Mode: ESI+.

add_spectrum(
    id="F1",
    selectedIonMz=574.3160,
    data={88.038: (26, "C3H6NO2+"), 98.985: (24, "H4O4P+"), 106.051: (60, "C3H8NO3+"), 162.026: 13, 173.021: (21, "C3H10O6P+"), 179.048: (15, "C6H12O4P+"), 184.076: 42, 315.271: (16, "C22H35O+"), 389.306: (91, "C25H41O3+"), 390.318: (13, "C21H45NO3P+"), 402.303: (23, "C25H40NO3+"), 556.304: (32, "C28H47NO8P+"), 572.365: 23, 574.316: (100, "C28H49NO9P+ precursor")}
)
A weak lead: LPS 22:4, C28H48NO9P, [M+H]+. Estimated probability 0.63. Observed at 262 s.

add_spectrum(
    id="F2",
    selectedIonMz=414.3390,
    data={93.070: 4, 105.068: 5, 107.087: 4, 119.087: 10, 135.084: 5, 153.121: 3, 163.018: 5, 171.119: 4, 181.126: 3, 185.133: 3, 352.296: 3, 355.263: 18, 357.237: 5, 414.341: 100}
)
Best ion formula, uncertain: C27H44NO2+. Observed at 270 s.

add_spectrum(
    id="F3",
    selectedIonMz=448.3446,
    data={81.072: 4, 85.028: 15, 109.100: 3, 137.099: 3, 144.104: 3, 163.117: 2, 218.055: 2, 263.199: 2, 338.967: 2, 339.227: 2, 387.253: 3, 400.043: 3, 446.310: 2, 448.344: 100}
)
Best ion formula, uncertain: C27H46NO4+. Observed at 255 s.

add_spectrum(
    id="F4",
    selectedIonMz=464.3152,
    data={121.104: (5, "C9H13+"), 155.006: 5, 159.994: 5, 163.016: (5, "C5H8O4P+"), 201.034: 5, 292.300: (66, "C20H38N+"), 293.309: 14, 310.316: 17, 311.315: 9, 318.946: 5, 380.773: 5, 390.279: (12, "C20H41NO4P+"), 391.287: 5, 464.315: (100, "C23H47NO6P+ precursor")}
)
A weak lead: LPE O-18:2, C23H46NO6P, [M+H]+. Estimated probability 0.56. Observed at 270 s.

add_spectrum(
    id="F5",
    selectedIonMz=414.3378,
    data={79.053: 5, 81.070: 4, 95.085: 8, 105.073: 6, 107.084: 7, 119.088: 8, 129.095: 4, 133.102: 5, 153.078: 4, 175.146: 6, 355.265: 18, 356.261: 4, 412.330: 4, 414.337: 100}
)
Best ion formula, uncertain: C27H44NO2+. Observed at 271 s.

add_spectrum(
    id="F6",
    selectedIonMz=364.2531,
    data={83.091: 4, 85.104: 6, 109.103: 4, 126.024: (100, "C2H8NO3S+"), 127.027: 4, 128.020: 3, 128.893: 4, 152.045: 4, 239.240: (9, "C16H31O+"), 260.237: 4, 293.162: 4, 316.981: 4, 340.017: 4, 364.256: (26, "C18H38NO4S+ precursor")}
)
[M+H]+ of C18H37NO4S; a weak lead is Tau-C16:0, CCCCCCCCCCCCCCCC(=O)NCCS(=O)(=O)O or something close to it. A better scan would help confirm this. Estimated probability 0.66. Observed at 263 s.
Chance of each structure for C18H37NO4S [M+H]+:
  0.35 Tau-C16:0, CCCCCCCCCCCCCCCC(=O)NCCS(=O)(=O)O
  0.65 not listed

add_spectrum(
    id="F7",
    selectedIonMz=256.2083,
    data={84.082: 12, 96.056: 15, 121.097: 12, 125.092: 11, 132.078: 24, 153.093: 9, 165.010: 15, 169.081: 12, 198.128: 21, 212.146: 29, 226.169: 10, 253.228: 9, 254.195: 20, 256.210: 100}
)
Fragments with one fitting formula: 84.082 C5H10N+. Possible markers: 84.082 (lysine or pipecolate immonium). Formula: undetermined. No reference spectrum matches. Observed at 269 s.

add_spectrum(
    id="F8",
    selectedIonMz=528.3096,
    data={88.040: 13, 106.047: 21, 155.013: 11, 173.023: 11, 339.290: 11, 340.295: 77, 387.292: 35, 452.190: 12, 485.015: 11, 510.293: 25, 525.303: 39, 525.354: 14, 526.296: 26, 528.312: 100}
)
Best ion formula, uncertain: C27H47NO7P+. A better scan would help confirm this. Observed at 253 s.

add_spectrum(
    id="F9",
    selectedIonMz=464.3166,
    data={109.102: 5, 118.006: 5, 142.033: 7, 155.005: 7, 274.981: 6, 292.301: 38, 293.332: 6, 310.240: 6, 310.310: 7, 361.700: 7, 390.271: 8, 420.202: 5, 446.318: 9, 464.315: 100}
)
Ion formula C23H47NO6P+; adduct and structure open. A better scan would help confirm this. Observed at 268 s.

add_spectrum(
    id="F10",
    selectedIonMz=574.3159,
    data={88.039: (15, "C3H6NO2+"), 104.104: 9, 106.051: (17, "C3H8NO3+"), 135.122: 9, 155.011: (14, "C3H8O5P+"), 173.023: 27, 184.074: (49, "C5H15NO4P+"), 315.271: (10, "C22H35O+"), 389.307: (82, "C25H41O3+"), 390.309: 19, 469.265: (12, "C28H37O6+"), 556.299: 35, 572.367: 25, 574.313: (100, "C28H49NO9P+ precursor")}
)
Probably LPS 22:4, C28H48NO9P, as [M+H]+. Estimated probability 0.74. Observed at 260 s.

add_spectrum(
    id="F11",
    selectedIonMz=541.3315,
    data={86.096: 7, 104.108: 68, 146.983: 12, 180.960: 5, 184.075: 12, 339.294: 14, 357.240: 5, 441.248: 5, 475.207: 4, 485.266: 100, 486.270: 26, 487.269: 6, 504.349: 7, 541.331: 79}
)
Fragments with one fitting formula: 104.108 C5H14NO+, 86.096 C5H12N+. Possible markers: 104.108 (choline). Formula: undetermined. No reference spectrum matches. Observed at 260 s.

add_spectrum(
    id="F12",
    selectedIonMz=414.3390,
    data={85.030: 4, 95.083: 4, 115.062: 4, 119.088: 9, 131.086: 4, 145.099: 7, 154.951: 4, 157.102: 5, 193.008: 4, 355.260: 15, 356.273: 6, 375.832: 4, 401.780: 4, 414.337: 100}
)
Best ion formula, uncertain: C27H44NO2+. A better scan would help confirm this. Observed at 272 s.

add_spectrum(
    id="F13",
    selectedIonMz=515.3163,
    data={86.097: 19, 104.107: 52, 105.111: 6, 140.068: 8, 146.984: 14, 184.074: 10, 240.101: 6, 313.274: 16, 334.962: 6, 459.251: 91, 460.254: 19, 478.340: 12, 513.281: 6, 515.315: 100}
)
Fragments with one fitting formula: 104.107 C5H14NO+, 86.097 C5H12N+. Possible markers: 104.107 (choline). Formula: undetermined. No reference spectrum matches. Observed at 250 s.

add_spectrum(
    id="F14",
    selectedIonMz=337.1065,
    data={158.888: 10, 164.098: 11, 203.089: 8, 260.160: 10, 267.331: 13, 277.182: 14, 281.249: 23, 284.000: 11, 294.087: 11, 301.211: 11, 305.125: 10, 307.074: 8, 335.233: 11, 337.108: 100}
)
Best ion formula, uncertain: C18H18NaO5+. A better scan would help confirm this. Observed at 266 s.

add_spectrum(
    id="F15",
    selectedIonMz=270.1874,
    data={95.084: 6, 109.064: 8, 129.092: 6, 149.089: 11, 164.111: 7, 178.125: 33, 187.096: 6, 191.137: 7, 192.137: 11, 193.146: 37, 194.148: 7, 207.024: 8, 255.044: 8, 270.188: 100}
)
Best ion formula, uncertain: C18H24NO+. A better scan would help confirm this. Observed at 261 s.

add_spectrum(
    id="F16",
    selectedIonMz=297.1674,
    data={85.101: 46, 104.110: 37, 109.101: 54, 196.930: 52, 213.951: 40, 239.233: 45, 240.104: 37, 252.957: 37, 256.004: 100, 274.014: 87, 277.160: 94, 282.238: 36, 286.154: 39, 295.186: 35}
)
Mass differences fit HF to 277.160. Fragments with one fitting formula: 85.101 C6H13+. Formula: undetermined. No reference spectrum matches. Observed at 248 s.

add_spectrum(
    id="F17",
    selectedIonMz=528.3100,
    data={88.041: (6, "C3H6NO2+"), 173.022: (6, "C3H10O6P+"), 184.073: (8, "C5H15NO4P+"), 340.297: 28, 341.312: 8, 387.294: (27, "C25H39O3+"), 388.299: 7, 419.268: 5, 507.312: 5, 510.300: (18, "C27H45NO6P+"), 511.305: 7, 525.306: 8, 525.340: 5, 528.308: (100, "C27H47NO7P+ precursor")}
)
Best ion formula, uncertain: C27H47NO7P+. A better scan would help confirm this. Estimated probability 0.86. Observed at 250 s.

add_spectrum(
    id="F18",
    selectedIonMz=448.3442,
    data={85.029: (15, "C4H5O2+"), 121.101: (2, "C9H13+"), 131.083: 1, 135.118: (3, "C10H15+"), 140.071: (2, "C7H10NO2+"), 144.103: (4, "C7H14NO2+"), 159.122: 2, 171.120: 2, 189.129: (2, "C13H17O+"), 203.144: (2, "C14H19O+"), 203.183: (2, "C15H23+"), 446.298: 1, 446.324: 3, 448.342: (100, "C27H46NO4+ precursor")}
)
Best ion formula, uncertain: C27H46NO4+. Estimated probability 0.80. Observed at 253 s.

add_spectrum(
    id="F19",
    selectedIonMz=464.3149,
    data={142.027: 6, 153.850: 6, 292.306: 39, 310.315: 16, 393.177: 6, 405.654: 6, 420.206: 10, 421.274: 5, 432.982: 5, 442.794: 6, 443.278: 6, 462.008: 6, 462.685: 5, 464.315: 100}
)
Ion formula C23H47NO6P+; adduct and structure open. A better scan would help confirm this. Observed at 271 s.

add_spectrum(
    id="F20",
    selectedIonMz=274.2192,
    data={152.071: 8, 156.081: 8, 158.095: 6, 159.119: (6, "C12H15+"), 180.048: 6, 212.144: (14, "C15H18N+"), 213.152: 9, 214.150: 7, 226.160: (25, "C16H20N+"), 252.143: 7, 255.205: 8, 256.205: (100, "C18H26N+"), 257.210: 16, 272.263: 8}
)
Best ion formula, uncertain: C18H28NO+. A better scan would help confirm this. Estimated probability 0.85. Observed at 269 s.

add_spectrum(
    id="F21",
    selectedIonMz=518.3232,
    data={86.097: (8, "C5H12N+"), 104.108: (49, "C5H14NO+"), 146.984: 8, 180.959: 4, 184.075: 5, 198.972: 3, 313.274: (11, "C19H37O3+"), 459.249: (79, "C21H41NaO7P+"), 460.255: 13, 478.333: 5, 515.316: 37, 515.819: 31, 516.318: 10, 518.322: (100, "C24H50NNaO7P+ precursor")}
)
Probably LPC 16:0, C24H50NO7P, as [M+Na]+. Estimated probability 0.89. Observed at 247 s.

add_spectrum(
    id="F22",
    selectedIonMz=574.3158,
    data={98.982: 9, 104.108: (15, "C5H14NO+"), 106.051: (26, "C3H8NO3+"), 173.019: 12, 184.079: (43, "C12H10NO+"), 297.264: 9, 389.308: (77, "C25H41O3+"), 390.309: 28, 402.303: (13, "C25H40NO3+"), 469.267: 16, 556.304: (28, "C28H47NO8P+"), 572.362: 8, 572.391: 8, 574.316: (100, "C28H49NO9P+ precursor")}
)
Probably LPS 22:4, C28H48NO9P, as [M+H]+. Estimated probability 0.74. Observed at 261 s.

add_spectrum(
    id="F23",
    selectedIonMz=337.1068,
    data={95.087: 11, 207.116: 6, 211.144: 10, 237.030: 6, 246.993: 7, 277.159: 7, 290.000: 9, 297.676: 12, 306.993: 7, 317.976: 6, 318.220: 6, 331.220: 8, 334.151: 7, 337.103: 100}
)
Best ion formula, uncertain: C18H18NaO5+. A better scan would help confirm this. Observed at 245 s.

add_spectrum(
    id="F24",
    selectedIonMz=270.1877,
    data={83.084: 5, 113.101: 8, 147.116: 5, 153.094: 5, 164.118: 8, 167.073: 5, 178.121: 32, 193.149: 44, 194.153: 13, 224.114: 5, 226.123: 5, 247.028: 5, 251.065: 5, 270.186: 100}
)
Best ion formula, uncertain: C18H24NO+. A better scan would help confirm this. Observed at 259 s.

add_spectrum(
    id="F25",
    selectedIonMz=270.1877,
    data={81.065: 5, 100.082: 5, 121.069: 4, 127.114: (6, "C8H15O+"), 157.053: 5, 178.122: (22, "C11H16NO+"), 192.096: 4, 192.140: (7, "C12H18NO+"), 193.147: 39, 194.153: 6, 235.216: 9, 241.154: 5, 252.017: 5, 270.187: (100, "C18H24NO+ precursor")}
)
Best ion formula, uncertain: C18H24NO+. A better scan would help confirm this. Estimated probability 0.82. Observed at 261 s.

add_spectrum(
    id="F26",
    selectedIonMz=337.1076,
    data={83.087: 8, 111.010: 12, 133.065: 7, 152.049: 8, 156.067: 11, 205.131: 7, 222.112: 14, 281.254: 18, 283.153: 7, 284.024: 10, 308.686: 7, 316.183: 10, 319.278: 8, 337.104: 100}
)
Best ion formula, uncertain: C18H18NaO5+. A better scan would help confirm this. Observed at 257 s.

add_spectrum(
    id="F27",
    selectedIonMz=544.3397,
    data={104.107: (19, "C5H14NO+"), 105.112: 2, 146.983: (6, "C2H5NaO4P+"), 184.076: 4, 339.293: 4, 340.297: 3, 441.241: (2, "C21H39NaO6P+"), 485.265: (27, "C23H43NaO7P+"), 486.272: 8, 507.497: 3, 541.332: 28, 541.829: 14, 542.329: 4, 544.339: (100, "C26H52NNaO7P+ precursor")}
)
Ion formula C26H52NNaO7P+; adduct and structure open. Likely class: Glycerophospholipids. Estimated probability 1.00. Observed at 262 s.

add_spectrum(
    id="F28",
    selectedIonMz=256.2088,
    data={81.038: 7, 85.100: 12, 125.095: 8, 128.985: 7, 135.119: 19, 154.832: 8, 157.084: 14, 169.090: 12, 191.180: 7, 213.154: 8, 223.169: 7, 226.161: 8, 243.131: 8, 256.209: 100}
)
Fragments with one fitting formula: 135.119 C10H15+, 85.100 C6H13+. Formula: undetermined. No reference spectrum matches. Observed at 270 s.

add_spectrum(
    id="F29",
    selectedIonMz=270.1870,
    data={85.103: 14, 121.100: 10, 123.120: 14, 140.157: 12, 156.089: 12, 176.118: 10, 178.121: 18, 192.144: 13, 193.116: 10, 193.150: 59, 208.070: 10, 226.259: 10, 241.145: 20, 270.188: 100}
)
Best ion formula, uncertain: C18H24NO+. A better scan would help confirm this. Observed at 263 s.

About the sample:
Species: Mus musculus
Acquired on: Bruker impact HD (Q-TOF)
Preparation in this study: Untargeted LC-MS/MS on a Bruker impact HD Q-TOF of extracts from maternal and fetal tissues, serum, urine, feces and cecal content.
Time: embryonic day 17.5
Material: fetal brain
Dataset: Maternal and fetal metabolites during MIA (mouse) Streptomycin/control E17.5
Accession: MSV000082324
